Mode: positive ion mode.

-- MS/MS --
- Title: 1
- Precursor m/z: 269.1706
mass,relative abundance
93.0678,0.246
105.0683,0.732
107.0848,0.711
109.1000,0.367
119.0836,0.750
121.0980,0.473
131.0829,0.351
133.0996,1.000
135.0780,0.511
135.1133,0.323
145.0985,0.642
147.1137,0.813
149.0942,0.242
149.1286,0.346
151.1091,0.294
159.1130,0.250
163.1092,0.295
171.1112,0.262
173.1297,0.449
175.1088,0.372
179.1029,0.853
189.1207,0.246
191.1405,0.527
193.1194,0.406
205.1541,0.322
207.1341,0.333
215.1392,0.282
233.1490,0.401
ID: Mass differences fit 2 H2O to 233.1490, 3 H2O to 215.1392, CH2O2 + H2O to 205.1541. Formula candidates: C10H25N2O6+ (94% of fragment height). Elutes at 2.9 min.

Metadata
Source: Homo sapiens
Mass spectrometer: maXis
Study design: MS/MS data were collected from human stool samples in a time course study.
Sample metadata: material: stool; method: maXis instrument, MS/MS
Dataset: Human Stool Study from Human Stool
